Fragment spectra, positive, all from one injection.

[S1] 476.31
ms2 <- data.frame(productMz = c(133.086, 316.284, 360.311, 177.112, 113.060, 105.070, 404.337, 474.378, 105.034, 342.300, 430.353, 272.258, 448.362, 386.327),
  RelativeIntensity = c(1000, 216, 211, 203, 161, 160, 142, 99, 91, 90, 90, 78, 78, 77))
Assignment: Low-mass fragments fit 113.060 C6H9O2+, 105.070 C8H9+. No formula scored well. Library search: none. Retention 20.5 min.

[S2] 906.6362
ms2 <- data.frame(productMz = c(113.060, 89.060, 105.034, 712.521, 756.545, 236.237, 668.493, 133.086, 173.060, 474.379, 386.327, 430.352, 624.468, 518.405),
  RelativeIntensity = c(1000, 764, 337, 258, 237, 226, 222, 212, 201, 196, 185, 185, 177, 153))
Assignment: Low-mass fragments fit 113.060 C6H9O2+, 89.060 C4H9O2+. No formula scored well. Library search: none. Retention 20.5 min.

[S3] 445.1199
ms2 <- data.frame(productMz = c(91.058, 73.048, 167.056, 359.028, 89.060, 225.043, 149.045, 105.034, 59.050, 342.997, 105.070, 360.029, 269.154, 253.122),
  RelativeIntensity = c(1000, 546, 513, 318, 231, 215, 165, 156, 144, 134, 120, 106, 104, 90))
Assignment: Low-mass fragments fit 105.070 C8H9+, 89.060 C4H9O2+. No formula scored well. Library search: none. Retention 20.5 min.

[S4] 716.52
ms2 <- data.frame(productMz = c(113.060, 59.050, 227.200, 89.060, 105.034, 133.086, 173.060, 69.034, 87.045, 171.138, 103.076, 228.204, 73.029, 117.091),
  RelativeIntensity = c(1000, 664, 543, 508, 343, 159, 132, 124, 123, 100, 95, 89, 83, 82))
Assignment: Low-mass fragments fit 117.091 C6H13O2+, 113.060 C6H9O2+, 103.076 C5H11O2+, 89.060 C4H9O2+, 87.045 C4H7O2+, 73.029 C3H5O2+, 69.034 C4H5O+, 59.050 C3H7O+. No formula scored well. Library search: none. Retention 20.5 min.

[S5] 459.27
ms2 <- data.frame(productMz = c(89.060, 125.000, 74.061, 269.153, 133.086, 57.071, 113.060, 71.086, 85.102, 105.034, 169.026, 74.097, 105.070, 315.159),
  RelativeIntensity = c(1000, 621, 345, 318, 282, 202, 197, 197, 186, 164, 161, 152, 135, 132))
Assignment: Low-mass fragments fit 113.060 C6H9O2+, 105.070 C8H9+, 89.060 C4H9O2+, 85.102 C6H13+, 74.097 C4H12N+, 74.061 C3H8NO+, 71.086 C5H11+, 57.071 C4H9+. No formula scored well. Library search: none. Retention 20.5 min.

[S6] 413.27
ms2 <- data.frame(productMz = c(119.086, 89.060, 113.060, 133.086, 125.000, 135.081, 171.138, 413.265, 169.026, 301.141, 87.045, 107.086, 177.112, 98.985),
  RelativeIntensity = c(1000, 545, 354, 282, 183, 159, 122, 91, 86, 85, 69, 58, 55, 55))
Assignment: Low-mass fragments fit 119.086 C9H11+, 113.060 C6H9O2+, 107.086 C8H11+, 89.060 C4H9O2+, 87.045 C4H7O2+. No formula scored well. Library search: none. Retention 20.5 min.

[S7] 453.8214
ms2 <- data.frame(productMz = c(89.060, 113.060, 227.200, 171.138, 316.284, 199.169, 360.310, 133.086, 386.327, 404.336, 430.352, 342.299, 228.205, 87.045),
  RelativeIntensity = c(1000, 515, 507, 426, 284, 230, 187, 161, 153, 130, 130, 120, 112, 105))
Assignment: Low-mass fragments fit 113.060 C6H9O2+, 89.060 C4H9O2+, 87.045 C4H7O2+. No formula scored well. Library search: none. Retention 20.5 min.

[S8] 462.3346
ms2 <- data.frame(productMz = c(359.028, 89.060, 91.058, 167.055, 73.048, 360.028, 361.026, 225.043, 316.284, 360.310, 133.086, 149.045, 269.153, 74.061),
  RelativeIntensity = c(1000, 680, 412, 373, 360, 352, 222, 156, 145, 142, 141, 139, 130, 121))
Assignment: Low-mass fragments fit 89.060 C4H9O2+, 74.061 C3H8NO+. No formula scored well. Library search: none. Retention 20.5 min.

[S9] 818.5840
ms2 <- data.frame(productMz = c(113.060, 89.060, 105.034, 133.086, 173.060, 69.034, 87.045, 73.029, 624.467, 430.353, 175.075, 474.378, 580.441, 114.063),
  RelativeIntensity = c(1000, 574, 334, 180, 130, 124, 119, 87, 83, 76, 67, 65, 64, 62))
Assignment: Low-mass fragments fit 113.060 C6H9O2+, 89.060 C4H9O2+, 87.045 C4H7O2+, 73.029 C3H5O2+, 69.034 C4H5O+. No formula scored well. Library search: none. Retention 20.5 min.

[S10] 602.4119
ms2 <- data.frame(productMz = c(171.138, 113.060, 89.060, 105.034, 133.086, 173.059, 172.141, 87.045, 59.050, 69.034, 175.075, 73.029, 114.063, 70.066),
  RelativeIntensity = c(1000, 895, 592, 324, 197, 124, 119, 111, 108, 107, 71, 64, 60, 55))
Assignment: Low-mass fragments fit 113.060 C6H9O2+, 89.060 C4H9O2+, 87.045 C4H7O2+, 73.029 C3H5O2+, 70.066 C4H8N+, 69.034 C4H5O+, 59.050 C3H7O+. No formula scored well. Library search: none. Retention 20.5 min.

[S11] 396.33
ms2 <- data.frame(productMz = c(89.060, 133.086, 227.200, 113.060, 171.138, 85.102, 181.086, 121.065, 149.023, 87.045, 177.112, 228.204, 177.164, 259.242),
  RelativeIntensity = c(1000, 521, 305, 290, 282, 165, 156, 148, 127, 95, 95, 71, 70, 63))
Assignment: Low-mass fragments fit 121.065 C8H9O+, 113.060 C6H9O2+, 89.060 C4H9O2+, 87.045 C4H7O2+, 85.102 C6H13+. No formula scored well. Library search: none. Retention 20.5 min.

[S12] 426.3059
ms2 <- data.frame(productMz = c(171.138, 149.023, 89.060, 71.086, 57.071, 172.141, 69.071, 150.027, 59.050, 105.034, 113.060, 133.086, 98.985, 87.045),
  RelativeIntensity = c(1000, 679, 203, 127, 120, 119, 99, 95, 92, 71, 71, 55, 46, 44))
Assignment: Low-mass fragments fit 113.060 C6H9O2+, 89.060 C4H9O2+, 71.086 C5H11+, 69.071 C5H9+, 59.050 C3H7O+. No formula scored well. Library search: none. Retention 20.5 min.

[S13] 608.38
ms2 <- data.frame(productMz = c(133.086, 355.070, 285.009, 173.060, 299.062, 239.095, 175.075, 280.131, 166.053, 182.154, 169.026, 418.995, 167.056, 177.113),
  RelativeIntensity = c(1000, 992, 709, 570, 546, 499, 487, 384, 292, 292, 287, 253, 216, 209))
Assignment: Reads as siloxane background ion. (p = 0.95). Retention 20.5 min.

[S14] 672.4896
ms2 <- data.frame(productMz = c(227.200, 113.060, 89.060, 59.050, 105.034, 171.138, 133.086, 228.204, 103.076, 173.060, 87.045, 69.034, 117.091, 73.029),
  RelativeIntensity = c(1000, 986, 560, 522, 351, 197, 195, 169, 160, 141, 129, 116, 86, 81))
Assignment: Low-mass fragments fit 117.091 C6H13O2+, 113.060 C6H9O2+, 103.076 C5H11O2+, 89.060 C4H9O2+, 87.045 C4H7O2+, 73.029 C3H5O2+, 69.034 C4H5O+, 59.050 C3H7O+. No formula scored well. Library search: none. Retention 20.5 min.

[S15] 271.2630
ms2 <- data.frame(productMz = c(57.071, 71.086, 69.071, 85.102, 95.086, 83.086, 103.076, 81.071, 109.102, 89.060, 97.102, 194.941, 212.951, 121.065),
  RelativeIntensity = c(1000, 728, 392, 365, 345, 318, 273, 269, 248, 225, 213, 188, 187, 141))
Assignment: Low-mass fragments fit 103.076 C5H11O2+, 97.102 C7H13+, 89.060 C4H9O2+, 85.102 C6H13+, 83.086 C6H11+, 71.086 C5H11+, 69.071 C5H9+. No formula scored well. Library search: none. Retention 20.6 min.

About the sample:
Source: Theonella swinhoei
MS platform: Q Exactive
Run details: material: whole sponge; strain: yellow chemotype
Project: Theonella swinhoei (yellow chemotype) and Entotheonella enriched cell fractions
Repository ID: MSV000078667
